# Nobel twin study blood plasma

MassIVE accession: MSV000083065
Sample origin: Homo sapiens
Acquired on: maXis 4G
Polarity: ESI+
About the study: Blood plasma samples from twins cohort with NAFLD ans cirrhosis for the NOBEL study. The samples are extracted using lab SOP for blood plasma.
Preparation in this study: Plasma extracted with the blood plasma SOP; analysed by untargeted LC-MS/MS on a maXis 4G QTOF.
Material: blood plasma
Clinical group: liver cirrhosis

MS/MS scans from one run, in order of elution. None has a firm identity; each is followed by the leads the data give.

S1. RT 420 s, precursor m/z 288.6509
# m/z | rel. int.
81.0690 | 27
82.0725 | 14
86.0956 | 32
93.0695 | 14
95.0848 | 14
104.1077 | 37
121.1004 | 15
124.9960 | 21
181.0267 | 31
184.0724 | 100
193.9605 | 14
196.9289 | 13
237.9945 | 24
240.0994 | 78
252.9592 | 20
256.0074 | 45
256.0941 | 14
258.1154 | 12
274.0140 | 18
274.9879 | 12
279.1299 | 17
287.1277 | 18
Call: Low-mass fragments fit 86.0956 C5H12N+, 81.0690 C6H9+. Formula: undetermined. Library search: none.

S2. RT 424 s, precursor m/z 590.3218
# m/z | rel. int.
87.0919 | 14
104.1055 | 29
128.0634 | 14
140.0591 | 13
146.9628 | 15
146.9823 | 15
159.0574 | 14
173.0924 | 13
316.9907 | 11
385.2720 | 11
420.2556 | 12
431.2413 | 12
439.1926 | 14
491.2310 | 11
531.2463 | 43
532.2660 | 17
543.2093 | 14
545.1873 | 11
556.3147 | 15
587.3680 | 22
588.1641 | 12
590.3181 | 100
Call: Tentative composition C30H50NNaO7P+. This scan alone may not settle the call.

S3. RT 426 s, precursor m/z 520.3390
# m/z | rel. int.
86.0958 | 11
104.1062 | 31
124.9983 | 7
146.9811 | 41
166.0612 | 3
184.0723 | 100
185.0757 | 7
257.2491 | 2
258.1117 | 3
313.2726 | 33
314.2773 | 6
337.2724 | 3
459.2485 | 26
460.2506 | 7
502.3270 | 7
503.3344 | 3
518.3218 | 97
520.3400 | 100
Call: Tentatively the lipid LPC 18:2 (C26H50NO7P, [M+H]+). (p = 0.53).
Peaks:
520.3400: precursor
502.3270: C26H49NO6P+
313.2726: C19H37O3+
184.0723: C5H15NO4P+
124.9983: C2H6O4P+
104.1062: C5H14NO+
86.0958: C5H12N+

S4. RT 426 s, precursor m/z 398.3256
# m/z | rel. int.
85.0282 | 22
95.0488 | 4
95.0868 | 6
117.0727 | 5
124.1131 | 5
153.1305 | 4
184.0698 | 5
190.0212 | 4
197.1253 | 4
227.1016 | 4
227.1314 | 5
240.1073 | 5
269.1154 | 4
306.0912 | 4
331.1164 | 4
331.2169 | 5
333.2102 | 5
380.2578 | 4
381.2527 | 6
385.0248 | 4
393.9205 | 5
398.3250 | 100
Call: Tentative composition C23H44NO4+.

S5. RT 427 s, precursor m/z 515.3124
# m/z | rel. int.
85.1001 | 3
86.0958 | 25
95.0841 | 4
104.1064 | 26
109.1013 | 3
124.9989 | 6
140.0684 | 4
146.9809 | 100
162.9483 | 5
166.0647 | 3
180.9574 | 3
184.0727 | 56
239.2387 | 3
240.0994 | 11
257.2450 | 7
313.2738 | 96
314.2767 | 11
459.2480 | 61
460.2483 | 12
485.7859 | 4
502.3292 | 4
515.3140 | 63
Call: Precursor loses C4H8 to 459.2480. Low-mass fragments fit 104.1064 C5H14NO+, 86.0958 C5H12N+. Formula: undetermined. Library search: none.

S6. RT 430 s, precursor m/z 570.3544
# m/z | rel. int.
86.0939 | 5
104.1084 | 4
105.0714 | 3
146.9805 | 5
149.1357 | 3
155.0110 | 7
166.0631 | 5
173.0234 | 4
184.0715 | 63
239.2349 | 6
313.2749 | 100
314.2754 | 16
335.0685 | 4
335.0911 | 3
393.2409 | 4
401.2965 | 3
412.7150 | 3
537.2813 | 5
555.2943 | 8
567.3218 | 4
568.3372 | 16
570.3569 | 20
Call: Tentatively the lipid LPC 22:5 (C30H52NO7P, [M+H]+). (p = 0.55).
Peaks:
570.3569: precursor
313.2749: C22H35N+•
239.2349: C16H31O+
184.0715: C5H15NO4P+

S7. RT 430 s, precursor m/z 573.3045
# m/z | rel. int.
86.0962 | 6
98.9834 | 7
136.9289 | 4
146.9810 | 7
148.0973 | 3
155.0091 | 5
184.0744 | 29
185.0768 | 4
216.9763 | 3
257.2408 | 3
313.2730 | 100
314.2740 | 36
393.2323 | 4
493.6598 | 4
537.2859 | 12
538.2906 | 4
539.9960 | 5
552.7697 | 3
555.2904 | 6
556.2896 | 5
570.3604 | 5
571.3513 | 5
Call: Tentatively the lipid LPI 16:0 (C25H49O12P, [M+H]+). This scan alone may not settle the call. (p = 0.54).
Peaks:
555.2904: C25H48O11P+
313.2730: C19H37O3+
155.0091: C3H8O5P+
98.9834: H4O4P+

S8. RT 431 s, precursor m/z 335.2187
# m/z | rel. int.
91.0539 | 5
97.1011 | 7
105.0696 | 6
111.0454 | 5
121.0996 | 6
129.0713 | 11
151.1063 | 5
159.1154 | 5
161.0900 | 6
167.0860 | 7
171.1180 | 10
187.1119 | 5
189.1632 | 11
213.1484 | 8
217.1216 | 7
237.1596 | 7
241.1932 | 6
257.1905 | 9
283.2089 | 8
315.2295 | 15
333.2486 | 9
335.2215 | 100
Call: Low-mass fragments fit 159.1154 C12H15+, 105.0696 C8H9+, 97.1011 C7H13+, 91.0539 C7H7+. Formula: undetermined. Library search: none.

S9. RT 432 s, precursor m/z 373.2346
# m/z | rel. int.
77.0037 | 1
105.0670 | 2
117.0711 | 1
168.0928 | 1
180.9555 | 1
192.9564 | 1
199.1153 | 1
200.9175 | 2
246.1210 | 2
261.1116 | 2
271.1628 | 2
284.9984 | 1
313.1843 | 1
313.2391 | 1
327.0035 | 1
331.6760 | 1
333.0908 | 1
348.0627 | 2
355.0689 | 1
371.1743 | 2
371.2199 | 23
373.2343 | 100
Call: Tentative composition C21H34NaO4+. This scan alone may not settle the call.

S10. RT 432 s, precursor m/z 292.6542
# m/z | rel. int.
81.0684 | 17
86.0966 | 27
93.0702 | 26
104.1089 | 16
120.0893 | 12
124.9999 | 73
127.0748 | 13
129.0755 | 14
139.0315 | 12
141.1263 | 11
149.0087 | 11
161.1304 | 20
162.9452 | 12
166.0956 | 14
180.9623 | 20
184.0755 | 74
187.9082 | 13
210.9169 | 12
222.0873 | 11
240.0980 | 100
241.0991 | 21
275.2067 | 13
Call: Low-mass fragments fit 86.0966 C5H12N+. Formula: undetermined. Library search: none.

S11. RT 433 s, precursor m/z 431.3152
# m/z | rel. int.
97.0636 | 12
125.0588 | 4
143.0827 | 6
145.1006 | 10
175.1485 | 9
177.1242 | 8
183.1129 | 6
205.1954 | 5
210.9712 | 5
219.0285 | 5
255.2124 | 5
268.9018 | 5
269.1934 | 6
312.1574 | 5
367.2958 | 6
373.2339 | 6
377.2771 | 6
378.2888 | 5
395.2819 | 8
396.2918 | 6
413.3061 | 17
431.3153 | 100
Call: Tentative composition C27H43O4+.

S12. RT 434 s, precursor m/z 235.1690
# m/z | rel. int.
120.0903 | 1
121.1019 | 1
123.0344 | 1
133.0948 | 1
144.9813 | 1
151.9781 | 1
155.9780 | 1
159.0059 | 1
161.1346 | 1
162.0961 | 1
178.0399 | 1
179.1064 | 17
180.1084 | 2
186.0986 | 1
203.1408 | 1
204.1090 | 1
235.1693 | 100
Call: Tentative composition C15H23O2+. (p = 0.90).
Peaks:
235.1693: precursor
179.1064: C11H15O2+

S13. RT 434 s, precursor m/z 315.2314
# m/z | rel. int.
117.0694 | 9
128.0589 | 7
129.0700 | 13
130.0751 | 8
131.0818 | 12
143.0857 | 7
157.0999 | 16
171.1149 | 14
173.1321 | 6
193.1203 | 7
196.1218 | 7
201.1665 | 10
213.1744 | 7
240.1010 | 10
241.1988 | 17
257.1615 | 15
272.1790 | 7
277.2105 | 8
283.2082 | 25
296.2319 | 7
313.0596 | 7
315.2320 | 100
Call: Tentative composition C21H31O2+.

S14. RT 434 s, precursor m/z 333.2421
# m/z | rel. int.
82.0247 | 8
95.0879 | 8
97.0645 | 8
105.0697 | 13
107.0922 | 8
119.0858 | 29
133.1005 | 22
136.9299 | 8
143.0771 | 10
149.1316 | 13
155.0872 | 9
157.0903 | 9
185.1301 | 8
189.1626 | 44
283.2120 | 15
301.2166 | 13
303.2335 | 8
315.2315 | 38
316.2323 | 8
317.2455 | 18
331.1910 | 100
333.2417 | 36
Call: Ion formula C21H33O3+; adduct and structure open. (p = 0.99).
Peaks:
333.2417: precursor
315.2315: C21H31O2+
189.1626: C14H21+
149.1316: C11H17+
133.1005: C10H13+
119.0858: C9H11+
105.0697: C8H9+
97.0645: C6H9O+
Candidates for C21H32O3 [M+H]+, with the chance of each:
12% oxymetholone, CC12CC(=CO)C(=O)CC1CCC1C2CCC2(C)C1CCC2(C)O
9% CC1OC2C(=O)C3C(CCC4CC(O)CCC43C)C3CCC1C23C
4% CC12CC3OC3CC1CCC1C2CCC2(C)C1CCC21OCCO1
75% none of these

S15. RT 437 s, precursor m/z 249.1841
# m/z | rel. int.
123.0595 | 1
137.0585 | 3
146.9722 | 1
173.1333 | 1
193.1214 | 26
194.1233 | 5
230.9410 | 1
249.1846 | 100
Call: [M+H]+ of C16H24O2, probably 3',5'-Bis(tert-butyl)-4'-hydroxyacetophenone, CC(=O)c1cc(C(C)(C)C)c(O)c(C(C)(C)C)c1. (p = 0.76).
Peaks:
249.1846: precursor
193.1214: C12H17O2+ (piece *c1cc(C(C)=O)cc(C(C)(C)C)c1O)
137.0585: C8H9O2+
Candidates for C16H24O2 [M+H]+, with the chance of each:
76% 3',5'-Bis(tert-butyl)-4'-hydroxyacetophenone, CC(=O)c1cc(C(C)(C)C)c(O)c(C(C)(C)C)c1
4% 1-(3,5-dibutyl-4-hydroxyphenyl)ethanone, CCCCc1cc(C(C)=O)cc(CCCC)c1O
20% none of these

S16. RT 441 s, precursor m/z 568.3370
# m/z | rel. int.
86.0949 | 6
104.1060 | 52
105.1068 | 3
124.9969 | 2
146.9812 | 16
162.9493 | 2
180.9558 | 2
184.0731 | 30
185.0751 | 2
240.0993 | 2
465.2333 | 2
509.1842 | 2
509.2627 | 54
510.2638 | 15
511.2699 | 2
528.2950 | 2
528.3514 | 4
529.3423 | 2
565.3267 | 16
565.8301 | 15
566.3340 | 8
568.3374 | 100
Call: Tentatively the lipid LPC 20:3 (C28H52NO7P, [M+Na]+). This scan alone may not settle the call. (p = 0.60).
Peaks:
568.3374: precursor
509.2627: C25H43NaO7P+
146.9812: C2H5NaO4P+
104.1060: C5H14NO+

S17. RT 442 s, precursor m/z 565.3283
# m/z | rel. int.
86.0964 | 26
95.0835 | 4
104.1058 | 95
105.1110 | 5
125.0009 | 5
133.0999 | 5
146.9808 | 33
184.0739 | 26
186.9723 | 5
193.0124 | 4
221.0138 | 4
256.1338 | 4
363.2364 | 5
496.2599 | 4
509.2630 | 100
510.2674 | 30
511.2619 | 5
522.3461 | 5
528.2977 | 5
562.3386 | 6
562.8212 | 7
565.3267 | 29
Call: Precursor loses C4H8 to 509.2630. Low-mass fragments fit 133.0999 C10H13+, 104.1058 C5H14NO+, 86.0964 C5H12N+. Formula: undetermined. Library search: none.

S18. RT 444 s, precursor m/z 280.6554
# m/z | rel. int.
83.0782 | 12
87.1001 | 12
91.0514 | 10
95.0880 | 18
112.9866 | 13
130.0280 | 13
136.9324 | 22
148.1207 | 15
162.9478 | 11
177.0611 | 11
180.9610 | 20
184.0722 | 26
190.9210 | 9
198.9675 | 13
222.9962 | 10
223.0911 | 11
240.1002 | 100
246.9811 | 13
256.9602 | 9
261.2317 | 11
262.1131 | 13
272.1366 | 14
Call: Likely inorganic or metal-containing ion. This scan alone may not settle the call. (p = 0.74)

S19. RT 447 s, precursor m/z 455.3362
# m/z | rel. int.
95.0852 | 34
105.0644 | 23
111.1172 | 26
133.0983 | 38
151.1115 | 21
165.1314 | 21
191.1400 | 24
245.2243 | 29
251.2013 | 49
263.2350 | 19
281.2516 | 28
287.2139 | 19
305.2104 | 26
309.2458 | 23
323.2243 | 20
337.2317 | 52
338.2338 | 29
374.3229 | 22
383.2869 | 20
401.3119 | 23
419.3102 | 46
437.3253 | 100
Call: Tentative composition C26H47O6+. Some main peaks are unassigned, so the spectrum may be mixed.

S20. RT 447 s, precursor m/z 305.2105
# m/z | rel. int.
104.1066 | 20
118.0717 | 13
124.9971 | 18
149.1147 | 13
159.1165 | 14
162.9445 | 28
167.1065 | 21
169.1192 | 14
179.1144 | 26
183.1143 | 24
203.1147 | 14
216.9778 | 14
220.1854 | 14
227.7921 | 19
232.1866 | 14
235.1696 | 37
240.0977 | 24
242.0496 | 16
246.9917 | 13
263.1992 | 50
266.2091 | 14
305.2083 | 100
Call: Tentative composition C19H29O3+. Some main peaks are unassigned, so the spectrum may be mixed.

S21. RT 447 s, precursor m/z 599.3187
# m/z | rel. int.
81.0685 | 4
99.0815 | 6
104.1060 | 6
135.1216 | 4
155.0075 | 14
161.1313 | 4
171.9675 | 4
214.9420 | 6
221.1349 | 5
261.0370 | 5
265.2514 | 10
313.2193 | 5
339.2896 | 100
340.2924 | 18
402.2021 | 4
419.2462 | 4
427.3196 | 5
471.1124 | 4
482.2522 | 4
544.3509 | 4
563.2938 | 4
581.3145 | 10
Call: Tentative composition C27H52O12P+.

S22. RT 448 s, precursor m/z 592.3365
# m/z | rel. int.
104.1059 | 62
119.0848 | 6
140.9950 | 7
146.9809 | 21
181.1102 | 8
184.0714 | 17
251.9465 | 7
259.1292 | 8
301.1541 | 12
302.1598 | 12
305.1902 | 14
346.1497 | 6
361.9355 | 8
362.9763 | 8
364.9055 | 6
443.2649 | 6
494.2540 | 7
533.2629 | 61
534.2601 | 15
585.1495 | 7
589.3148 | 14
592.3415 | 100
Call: Precursor loses C3H9N to 533.2629. Low-mass fragments fit 119.0848 C9H11+, 104.1059 C5H14NO+. Ranked ion formulas (unconfirmed): C30H52NNaO7P+ (score 0.19, explains 71%). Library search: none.
